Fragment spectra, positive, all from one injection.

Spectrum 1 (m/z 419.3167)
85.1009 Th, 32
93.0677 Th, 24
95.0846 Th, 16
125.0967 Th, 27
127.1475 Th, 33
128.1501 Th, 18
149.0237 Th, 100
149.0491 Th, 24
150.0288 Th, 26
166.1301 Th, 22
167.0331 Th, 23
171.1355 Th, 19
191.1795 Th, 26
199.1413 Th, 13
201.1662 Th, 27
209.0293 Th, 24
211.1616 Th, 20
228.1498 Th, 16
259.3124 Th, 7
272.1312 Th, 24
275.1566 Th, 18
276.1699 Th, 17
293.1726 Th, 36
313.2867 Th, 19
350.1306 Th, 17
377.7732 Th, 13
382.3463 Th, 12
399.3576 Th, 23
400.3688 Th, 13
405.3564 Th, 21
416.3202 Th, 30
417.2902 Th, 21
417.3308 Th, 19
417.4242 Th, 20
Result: Best ion formula, uncertain: C26H43O4+. Some main peaks are unassigned, so the spectrum may be mixed. Observed at 9.1 min.

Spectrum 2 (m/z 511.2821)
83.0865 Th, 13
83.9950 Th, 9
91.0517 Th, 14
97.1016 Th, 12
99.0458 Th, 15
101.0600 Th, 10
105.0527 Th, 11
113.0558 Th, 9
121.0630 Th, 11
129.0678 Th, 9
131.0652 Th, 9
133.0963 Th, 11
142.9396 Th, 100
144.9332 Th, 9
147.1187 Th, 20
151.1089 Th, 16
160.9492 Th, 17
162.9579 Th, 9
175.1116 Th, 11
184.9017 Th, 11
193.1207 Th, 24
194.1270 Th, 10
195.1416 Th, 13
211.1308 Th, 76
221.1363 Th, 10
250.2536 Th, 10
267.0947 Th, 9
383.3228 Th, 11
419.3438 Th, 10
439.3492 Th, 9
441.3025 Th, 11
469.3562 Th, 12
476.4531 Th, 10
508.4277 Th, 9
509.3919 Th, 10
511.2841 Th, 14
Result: Low-mass fragments fit 133.0963 C5H13N2O2+, 97.1016 C7H13+, 83.0865 C6H11+. Observed at 9.2 min.

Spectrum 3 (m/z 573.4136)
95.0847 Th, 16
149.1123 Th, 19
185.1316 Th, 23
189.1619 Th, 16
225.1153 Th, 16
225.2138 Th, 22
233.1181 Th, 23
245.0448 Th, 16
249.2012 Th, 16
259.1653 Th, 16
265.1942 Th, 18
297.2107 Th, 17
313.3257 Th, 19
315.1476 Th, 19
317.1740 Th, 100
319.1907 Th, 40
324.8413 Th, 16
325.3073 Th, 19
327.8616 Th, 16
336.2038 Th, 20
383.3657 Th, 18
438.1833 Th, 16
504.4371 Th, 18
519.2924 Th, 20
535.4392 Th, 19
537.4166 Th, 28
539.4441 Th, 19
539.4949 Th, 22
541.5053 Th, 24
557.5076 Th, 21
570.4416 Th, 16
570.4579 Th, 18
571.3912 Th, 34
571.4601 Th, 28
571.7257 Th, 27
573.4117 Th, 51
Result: The ion is C33H58NaO6+. This scan alone may not settle the call. Observed at 9.2 min.

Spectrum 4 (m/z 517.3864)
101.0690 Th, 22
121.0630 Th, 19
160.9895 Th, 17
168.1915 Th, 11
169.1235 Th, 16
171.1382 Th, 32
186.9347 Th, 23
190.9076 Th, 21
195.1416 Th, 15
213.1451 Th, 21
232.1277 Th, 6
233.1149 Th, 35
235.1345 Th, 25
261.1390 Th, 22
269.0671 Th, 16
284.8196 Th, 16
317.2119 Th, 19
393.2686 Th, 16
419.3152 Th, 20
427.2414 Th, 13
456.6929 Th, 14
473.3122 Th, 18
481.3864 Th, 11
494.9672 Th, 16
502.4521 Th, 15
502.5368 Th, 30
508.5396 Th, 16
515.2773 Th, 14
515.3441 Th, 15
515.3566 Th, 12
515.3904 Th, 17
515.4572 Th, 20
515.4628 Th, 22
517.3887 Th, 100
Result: Best ion formula, uncertain: C30H54NaO5+. This scan alone may not settle the call. Some main peaks are unassigned, so the spectrum may be mixed. Observed at 9.2 min.

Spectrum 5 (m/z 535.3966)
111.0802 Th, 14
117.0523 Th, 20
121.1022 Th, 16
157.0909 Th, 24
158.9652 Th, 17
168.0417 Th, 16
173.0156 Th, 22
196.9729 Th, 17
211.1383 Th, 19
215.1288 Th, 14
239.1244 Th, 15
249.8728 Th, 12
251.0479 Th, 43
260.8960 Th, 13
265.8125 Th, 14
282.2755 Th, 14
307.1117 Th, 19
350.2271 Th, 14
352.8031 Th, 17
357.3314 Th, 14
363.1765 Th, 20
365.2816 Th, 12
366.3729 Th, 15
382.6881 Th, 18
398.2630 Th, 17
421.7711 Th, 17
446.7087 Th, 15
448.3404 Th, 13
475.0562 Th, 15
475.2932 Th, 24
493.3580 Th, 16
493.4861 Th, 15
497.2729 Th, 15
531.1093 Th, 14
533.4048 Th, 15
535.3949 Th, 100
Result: Low-mass fragments fit 121.1022 C9H13+. Observed at 9.2 min.

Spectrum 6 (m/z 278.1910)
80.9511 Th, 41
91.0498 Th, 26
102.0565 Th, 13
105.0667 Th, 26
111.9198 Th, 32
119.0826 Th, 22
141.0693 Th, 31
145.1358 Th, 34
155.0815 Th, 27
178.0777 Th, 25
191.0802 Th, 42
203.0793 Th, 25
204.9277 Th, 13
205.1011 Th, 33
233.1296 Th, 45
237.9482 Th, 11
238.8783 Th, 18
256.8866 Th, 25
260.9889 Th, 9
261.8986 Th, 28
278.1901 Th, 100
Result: Best ion formula, uncertain: C20H24N+. Some main peaks are unassigned, so the spectrum may be mixed. Observed at 9.3 min.

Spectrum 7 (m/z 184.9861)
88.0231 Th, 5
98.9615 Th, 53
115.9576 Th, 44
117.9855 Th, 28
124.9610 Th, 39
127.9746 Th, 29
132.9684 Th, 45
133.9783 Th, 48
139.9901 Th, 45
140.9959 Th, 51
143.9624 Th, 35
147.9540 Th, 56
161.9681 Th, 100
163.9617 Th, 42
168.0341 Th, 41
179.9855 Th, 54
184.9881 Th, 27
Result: Likely inorganic or metal-containing ion. This scan alone may not settle the call. Observed at 9.3 min.

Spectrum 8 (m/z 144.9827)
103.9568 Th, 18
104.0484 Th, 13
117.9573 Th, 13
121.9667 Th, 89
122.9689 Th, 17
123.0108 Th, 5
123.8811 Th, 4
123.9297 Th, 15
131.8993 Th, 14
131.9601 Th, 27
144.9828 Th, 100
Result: Probably not a sample metabolite as such: chromium adduct ion, CrC2H7NO3+. Observed at 9.4 min.

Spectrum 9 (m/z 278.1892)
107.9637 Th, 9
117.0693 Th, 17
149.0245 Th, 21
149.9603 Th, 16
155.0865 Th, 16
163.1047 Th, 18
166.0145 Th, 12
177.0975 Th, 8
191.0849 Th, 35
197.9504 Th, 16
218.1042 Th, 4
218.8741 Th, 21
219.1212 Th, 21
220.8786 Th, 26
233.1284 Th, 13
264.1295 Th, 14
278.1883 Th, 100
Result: Best ion formula, uncertain: C20H24N+. Observed at 9.5 min.

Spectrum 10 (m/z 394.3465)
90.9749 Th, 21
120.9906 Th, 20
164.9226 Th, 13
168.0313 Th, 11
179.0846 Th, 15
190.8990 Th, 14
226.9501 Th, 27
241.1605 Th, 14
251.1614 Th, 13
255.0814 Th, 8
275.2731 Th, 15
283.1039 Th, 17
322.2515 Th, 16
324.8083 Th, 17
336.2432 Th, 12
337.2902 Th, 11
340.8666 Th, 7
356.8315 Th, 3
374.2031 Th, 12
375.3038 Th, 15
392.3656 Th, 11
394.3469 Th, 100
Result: Best ion formula, uncertain: C28H44N+. This scan alone may not settle the call. Some main peaks are unassigned, so the spectrum may be mixed. Observed at 9.5 min.

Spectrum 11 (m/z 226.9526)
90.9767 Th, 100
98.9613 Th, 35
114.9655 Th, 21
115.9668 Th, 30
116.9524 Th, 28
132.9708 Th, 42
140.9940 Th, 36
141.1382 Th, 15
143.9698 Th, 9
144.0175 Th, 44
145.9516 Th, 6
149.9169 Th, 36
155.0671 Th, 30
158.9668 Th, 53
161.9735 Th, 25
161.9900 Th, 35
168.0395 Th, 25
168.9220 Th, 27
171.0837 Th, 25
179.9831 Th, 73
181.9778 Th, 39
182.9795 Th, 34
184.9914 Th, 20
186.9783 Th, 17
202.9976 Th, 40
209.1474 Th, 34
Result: Likely inorganic or metal-containing ion. This scan alone may not settle the call. Observed at 9.5 min.

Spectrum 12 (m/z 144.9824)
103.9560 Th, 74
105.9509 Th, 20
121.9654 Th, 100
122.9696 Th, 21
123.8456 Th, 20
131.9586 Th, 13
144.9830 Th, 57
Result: Likely inorganic or metal-containing ion. Observed at 9.6 min.

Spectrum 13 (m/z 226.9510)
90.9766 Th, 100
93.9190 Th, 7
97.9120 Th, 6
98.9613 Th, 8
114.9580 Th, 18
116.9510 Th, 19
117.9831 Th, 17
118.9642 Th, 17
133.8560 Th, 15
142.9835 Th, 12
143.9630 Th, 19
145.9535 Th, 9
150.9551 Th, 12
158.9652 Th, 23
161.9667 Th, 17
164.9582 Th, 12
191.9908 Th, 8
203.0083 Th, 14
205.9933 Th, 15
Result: Probably not a sample metabolite as such: salt cluster ion, C3HO4F3Na3+. This scan alone may not settle the call. Observed at 9.6 min.

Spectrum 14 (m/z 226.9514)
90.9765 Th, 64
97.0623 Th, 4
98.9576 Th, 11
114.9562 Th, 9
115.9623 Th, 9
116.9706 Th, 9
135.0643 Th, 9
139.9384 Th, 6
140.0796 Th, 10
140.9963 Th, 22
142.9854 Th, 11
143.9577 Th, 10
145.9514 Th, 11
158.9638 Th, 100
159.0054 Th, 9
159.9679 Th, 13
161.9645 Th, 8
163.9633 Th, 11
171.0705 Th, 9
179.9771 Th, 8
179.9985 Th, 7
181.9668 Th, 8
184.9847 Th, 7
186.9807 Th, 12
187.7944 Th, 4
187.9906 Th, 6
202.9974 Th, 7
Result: Probably not a sample metabolite as such: salt cluster ion, C3HO4F3Na3+. This scan alone may not settle the call. Observed at 9.7 min.

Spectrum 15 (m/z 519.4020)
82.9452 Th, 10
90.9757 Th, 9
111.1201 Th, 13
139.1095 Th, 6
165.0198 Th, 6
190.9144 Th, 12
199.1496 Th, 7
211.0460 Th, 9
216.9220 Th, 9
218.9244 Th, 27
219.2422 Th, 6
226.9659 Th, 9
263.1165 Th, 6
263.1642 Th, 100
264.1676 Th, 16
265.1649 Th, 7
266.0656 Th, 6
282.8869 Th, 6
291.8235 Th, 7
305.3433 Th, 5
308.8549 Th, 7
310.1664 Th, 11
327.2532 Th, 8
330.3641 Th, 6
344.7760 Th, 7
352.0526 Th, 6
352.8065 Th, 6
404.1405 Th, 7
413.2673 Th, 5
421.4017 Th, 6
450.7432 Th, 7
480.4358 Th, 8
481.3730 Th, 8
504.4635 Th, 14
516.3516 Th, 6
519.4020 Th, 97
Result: Best ion formula, uncertain: C32H55O5+. This scan alone may not settle the call. Observed at 9.7 min.

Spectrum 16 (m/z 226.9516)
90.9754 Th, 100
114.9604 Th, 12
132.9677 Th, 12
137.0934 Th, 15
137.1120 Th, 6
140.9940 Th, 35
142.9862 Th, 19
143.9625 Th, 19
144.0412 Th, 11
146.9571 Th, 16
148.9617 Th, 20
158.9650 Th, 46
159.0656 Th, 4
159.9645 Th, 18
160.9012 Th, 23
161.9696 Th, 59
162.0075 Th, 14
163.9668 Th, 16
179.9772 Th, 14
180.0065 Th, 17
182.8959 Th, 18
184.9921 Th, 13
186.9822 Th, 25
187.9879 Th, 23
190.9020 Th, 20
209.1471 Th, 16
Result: Probably not a sample metabolite as such: salt cluster ion, C3H3O6Na4+. This scan alone may not settle the call. Observed at 9.7 min.

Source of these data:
Organism listed for the study: Homo sapiens
Acquired on: maXis
Preparation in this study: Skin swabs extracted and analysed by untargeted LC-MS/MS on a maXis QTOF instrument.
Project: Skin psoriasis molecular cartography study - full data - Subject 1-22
